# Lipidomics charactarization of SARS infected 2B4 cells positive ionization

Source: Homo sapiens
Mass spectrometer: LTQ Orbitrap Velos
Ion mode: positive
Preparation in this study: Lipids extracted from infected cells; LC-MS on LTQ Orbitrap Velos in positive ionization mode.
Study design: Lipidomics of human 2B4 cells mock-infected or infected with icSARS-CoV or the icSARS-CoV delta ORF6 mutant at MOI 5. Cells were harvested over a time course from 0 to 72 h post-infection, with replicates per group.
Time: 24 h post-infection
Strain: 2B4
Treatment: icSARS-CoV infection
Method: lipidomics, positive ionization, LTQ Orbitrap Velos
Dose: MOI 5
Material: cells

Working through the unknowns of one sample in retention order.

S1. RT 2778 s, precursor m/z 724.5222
dominant, > 25 %: 361.2896, 364.2951 [C19H43NO3P+] | intermediate, 5–25 %: 706.5875
Result: Ion formula probably C41H75NO7P+. Class: Glycerophospholipids. This scan alone may not settle the call. (p = 0.82)

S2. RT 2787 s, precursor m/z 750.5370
dominant, > 25 %: 359.3016, 364.3061, 387.3293, 390.3086 [C21H45NO3P+], 392.3391, 732.6061 | intermediate, 5–25 %: 184.0887, 361.3256, 609.5938
Result: Likely the lipid PE 38:4 (C43H78NO8P, [M+H-H2O]+). (p = 0.76)

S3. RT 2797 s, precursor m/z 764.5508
dominant, > 25 %: 378.2607 [C22H36NO4+], 387.2820 | intermediate, 5–25 %: 184.0024, 404.2800, 623.5505, 746.5897
Result: Ion formula probably C44H79NO7P+. This scan alone may not settle the call. (p = 0.67)
